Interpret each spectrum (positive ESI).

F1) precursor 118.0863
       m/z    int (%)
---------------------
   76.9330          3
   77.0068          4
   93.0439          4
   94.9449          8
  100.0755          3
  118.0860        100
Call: Ion formula C5H12NO2+; adduct and structure open. Retention time: 6.5 min.

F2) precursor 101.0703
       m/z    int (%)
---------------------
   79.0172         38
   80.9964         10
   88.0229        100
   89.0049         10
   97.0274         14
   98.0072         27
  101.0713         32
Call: C4H9N2O+; most likely C4H8N2O as [M+H]+. No structure assigned. Much of the strong signal is not assigned to this ion. Retention time: 6.6 min.

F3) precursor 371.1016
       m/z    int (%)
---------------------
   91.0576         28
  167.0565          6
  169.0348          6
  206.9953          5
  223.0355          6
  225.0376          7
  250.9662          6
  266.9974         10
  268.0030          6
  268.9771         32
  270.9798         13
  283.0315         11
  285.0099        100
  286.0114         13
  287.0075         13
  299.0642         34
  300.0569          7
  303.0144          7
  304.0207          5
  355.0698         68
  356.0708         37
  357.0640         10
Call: Reads as siloxane background ion. (p = 0.95). Retention time: 6.7 min.

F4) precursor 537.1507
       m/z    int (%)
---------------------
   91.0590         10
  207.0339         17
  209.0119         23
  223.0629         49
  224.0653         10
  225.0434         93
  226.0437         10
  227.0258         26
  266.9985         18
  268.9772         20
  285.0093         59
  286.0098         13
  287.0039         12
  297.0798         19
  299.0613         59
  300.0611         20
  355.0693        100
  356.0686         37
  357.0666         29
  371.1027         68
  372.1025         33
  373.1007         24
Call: Reads as siloxane background ion. (p = 0.95). Retention time: 6.7 min.

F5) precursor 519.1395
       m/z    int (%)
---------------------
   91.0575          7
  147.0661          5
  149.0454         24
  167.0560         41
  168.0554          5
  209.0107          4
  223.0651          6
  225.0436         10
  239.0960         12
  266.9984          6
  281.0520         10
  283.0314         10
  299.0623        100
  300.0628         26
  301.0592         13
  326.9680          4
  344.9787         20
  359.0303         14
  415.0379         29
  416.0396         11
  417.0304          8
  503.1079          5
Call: Reads as siloxane background ion. (p = 0.95). Retention time: 6.7 min.

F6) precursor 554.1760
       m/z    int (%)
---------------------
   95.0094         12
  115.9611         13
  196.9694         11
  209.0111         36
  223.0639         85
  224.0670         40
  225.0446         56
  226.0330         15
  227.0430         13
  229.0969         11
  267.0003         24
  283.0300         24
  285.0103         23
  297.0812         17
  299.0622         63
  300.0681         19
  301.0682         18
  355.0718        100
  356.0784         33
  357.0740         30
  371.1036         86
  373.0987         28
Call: Reads as siloxane background ion. A better scan would help confirm this. (p = 0.93). Retention time: 6.8 min.

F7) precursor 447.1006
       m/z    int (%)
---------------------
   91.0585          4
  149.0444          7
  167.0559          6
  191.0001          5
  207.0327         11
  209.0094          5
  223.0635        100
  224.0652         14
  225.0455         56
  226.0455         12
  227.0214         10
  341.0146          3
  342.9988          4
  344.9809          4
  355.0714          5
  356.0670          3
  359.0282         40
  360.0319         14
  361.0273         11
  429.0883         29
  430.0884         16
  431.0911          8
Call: Reads as siloxane background ion. (p = 0.95). Retention time: 6.9 min.

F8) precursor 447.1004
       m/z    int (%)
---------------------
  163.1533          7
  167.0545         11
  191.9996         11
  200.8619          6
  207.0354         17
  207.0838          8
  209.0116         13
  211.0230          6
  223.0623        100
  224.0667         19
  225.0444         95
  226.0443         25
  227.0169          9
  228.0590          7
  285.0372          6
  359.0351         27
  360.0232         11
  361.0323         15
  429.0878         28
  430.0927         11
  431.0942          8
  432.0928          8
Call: Reads as siloxane background ion. (p = 0.95). Retention time: 6.9 min.

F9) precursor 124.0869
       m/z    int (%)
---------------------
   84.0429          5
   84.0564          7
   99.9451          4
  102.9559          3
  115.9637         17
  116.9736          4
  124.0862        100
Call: Ion formula C6H10N3+; adduct and structure open. A better scan would help confirm this. Retention time: 6.9 min.

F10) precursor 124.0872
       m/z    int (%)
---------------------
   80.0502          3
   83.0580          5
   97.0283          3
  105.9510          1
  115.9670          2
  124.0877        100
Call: Ion formula C6H10N3+; adduct and structure open. A better scan would help confirm this. Retention time: 6.9 min.

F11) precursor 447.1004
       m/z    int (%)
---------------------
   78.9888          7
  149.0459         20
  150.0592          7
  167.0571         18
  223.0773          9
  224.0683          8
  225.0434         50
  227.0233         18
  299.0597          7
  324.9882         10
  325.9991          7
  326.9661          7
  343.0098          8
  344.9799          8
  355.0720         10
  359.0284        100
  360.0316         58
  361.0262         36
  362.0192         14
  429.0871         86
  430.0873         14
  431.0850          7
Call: Reads as siloxane background ion. (p = 0.95). Retention time: 6.9 min.

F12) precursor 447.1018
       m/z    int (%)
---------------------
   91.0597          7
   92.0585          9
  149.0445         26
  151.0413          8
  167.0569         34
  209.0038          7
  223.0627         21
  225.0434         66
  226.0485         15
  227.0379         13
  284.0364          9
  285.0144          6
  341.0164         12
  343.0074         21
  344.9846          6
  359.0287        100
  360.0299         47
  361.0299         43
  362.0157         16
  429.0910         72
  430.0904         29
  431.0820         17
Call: Reads as siloxane background ion. (p = 0.95). Retention time: 6.9 min.

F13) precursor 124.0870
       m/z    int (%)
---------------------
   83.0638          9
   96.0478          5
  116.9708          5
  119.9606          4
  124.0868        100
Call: Tentative composition C6H10N3+. Retention time: 6.9 min.

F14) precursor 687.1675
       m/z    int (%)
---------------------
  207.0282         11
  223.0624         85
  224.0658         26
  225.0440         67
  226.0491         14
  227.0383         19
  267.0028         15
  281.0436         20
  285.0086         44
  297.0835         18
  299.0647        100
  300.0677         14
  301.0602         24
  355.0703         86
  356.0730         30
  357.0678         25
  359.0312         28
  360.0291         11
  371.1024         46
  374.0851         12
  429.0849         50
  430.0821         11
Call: Reads as siloxane background ion. (p = 0.95). Retention time: 7.0 min.

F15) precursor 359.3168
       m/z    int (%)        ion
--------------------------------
   75.0339         11
   81.0699         31    C6H9+
   82.0720         10
   83.0861         39   C6H11+
   85.1017         52   C6H13+
   95.0859         45   C7H11+
   96.0866         11
   97.1009         10   C7H13+
  109.1006         25   C8H13+
  113.1326         35   C8H17+
  123.1145         48
  151.1474         14  C11H19+
  194.9451         23
  267.2685         98 C18H35O+ (loss of C3H8O3)
  268.2733         37
  283.1526         11
  285.2810         14
  286.2823         19
  287.3147         11
  341.3065        100 C21H41O3+ (loss of H2O)
  342.3121         41
  343.3098         11
Call: Likely the lipid MG 18:0 (C21H42O4, [M+H]+). (p = 0.72). Retention time: 7.0 min.

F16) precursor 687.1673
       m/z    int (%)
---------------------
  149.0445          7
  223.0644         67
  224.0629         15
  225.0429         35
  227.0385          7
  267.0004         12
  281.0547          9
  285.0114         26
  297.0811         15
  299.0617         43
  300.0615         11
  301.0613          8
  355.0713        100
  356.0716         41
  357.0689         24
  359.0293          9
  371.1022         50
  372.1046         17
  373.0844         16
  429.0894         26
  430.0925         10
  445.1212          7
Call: Reads as siloxane background ion. (p = 0.95). Retention time: 7.0 min.

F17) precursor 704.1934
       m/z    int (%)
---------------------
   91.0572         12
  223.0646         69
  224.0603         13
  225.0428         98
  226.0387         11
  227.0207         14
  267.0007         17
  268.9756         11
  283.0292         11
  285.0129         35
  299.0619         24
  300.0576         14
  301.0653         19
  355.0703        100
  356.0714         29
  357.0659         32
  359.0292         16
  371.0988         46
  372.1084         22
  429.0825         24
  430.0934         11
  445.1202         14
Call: Reads as siloxane background ion. (p = 0.95). Retention time: 7.0 min.

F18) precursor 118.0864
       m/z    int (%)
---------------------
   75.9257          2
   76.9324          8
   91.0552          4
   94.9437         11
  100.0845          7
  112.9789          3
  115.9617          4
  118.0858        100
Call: Tentative composition C5H12NO2+. Retention time: 7.0 min.

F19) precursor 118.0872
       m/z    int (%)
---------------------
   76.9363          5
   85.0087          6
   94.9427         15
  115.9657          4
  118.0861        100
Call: Tentative composition C5H12NO2+. Retention time: 7.1 min.

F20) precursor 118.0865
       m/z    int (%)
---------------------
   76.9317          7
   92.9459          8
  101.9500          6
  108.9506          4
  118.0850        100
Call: Tentative composition C5H12NO2+. Retention time: 7.1 min.

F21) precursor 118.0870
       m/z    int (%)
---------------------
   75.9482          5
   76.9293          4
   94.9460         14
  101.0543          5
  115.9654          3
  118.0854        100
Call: Tentative composition C5H12NO2+. A better scan would help confirm this. Retention time: 7.1 min.

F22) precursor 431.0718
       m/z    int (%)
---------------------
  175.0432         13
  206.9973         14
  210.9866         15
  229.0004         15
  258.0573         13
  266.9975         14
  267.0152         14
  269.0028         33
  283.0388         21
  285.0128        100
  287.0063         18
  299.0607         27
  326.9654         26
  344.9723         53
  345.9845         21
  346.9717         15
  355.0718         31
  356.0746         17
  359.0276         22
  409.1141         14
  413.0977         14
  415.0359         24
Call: Precursor loses C6H10O4 to 285.0128. Retention time: 7.1 min.

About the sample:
Mass spectrometer: maXis
Method: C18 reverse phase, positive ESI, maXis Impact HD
Run type: blank
Study: HMP cultures full set
